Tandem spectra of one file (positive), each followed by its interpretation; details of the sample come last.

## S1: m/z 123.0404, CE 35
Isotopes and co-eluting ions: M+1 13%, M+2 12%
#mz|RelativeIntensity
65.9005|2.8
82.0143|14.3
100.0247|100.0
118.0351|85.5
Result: Likely magnesium adduct ion: MgC4H7N2O+. Confidence 0.90. RT = 19.6 min

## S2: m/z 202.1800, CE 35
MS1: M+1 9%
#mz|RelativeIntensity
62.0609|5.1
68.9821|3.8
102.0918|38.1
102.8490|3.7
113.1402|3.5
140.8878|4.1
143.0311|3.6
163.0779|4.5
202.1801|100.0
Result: [M+H]+ of C11H23NO2, probably 4-Hydroxy-1-(2-hydroxyethyl)-2,2,6,6-tetramethylpiperidine, CC1(C)CC(O)CC(C)(C)N1CCO. Confidence 0.72. RT = 19.4 min.
Chance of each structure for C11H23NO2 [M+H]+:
4-Hydroxy-1-(2-hydroxyethyl)-2,2,6,6-tetramethylpiperidine, CC1(C)CC(O)CC(C)(C)N1CCO (72%)
not listed (28%)

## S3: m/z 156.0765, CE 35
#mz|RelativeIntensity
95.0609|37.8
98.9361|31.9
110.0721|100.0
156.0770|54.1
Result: Precursor loses CH2O2 to 110.0721. Likely formula C6H9N3O2 ([M+H]+, ion C6H10N3O2+). Class: Carboxylic acids and derivatives. Confidence 0.77. The spectrum may be mixed. RT = 19.5 min.
Chance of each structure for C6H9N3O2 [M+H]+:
histidine, NC(Cc1c[nH]cn1)C(=O)O (38%)
3-Imidazolyl-alanine, NC(Cc1ncc[nH]1)C(=O)O (8%)
Cc1ncc(N)n1CC(=O)O (in silico) (4%)
not listed (50%)

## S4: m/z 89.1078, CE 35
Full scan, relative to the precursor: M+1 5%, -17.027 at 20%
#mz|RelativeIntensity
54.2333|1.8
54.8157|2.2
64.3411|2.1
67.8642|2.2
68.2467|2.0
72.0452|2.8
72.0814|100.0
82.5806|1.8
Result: Precursor loses NH3 to 72.0814. [M+H]+ of C4H12N2, probably Putrescine, NCCCCN. Class: Organonitrogen compounds. Confidence 0.90. RT = 19.5 min.
Chance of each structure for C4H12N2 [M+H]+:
Putrescine, NCCCCN (90%)
not listed (10%)

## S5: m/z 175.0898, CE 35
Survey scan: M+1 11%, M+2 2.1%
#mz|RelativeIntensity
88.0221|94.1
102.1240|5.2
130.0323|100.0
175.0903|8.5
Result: Precursor loses C2H7N to 130.0323. [M+H]+ of C7H14N2OS; best candidate, uncertain: N,N-dimethylmorpholine-4-carbothioamide, CN(C)C(=S)N1CCOCC1. A better scan would help confirm this. Confidence 0.55. RT = 19.4 min.
Chance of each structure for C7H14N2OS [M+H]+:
N,N-dimethylmorpholine-4-carbothioamide, CN(C)C(=S)N1CCOCC1 (55%)
not listed (45%)

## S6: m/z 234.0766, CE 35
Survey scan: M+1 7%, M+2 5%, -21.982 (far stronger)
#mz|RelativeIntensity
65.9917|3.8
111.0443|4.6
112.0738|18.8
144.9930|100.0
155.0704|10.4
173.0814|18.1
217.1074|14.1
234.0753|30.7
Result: [M+Na]+ of C7H17NO4S; best candidate, uncertain: C[N+](C)(CCO)CCCS(=O)(=O)[O-]. Confidence 0.59. RT = 19.5 min.
Chance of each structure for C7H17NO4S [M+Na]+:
C[N+](C)(CCO)CCCS(=O)(=O)[O-] (59%)
not listed (41%)

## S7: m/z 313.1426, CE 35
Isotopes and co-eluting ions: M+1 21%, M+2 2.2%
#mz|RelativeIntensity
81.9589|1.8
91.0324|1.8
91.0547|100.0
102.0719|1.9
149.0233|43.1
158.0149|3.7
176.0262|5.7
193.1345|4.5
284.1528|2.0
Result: Likely Benzyl butyl phthalate, CCCCOC(=O)c1ccccc1C(=O)OCc1ccccc1 or a close isomer (C19H20O4, [M+H]+). Class: Benzene and substituted derivatives. Confidence 0.86. RT = 19.6 min.
Chance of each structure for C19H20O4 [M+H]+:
Benzyl butyl phthalate, CCCCOC(=O)c1ccccc1C(=O)OCc1ccccc1 (86%)
not listed (14%)

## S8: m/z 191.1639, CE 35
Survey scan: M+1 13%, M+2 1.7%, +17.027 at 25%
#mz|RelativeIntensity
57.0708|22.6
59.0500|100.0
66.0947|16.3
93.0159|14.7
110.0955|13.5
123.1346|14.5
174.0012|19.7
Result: Likely formula C10H22O3 ([M+H]+, ion C10H23O3+). Class: Organooxygen compounds. A better scan would help confirm this. Confidence 0.92. RT = 19.6 min

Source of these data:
Sample origin: Mus musculus
MS platform: Thermo Q Exactive Orbitrap
Study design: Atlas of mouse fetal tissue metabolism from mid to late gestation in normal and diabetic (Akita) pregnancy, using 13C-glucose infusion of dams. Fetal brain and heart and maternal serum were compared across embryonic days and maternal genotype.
This injection: material: fetal brain; time: embryonic day 18; treatment: 13C-glucose infusion of dam for 3 hours; genotype: wild type dam; health: normal pregnancy (euglycemic)
Study: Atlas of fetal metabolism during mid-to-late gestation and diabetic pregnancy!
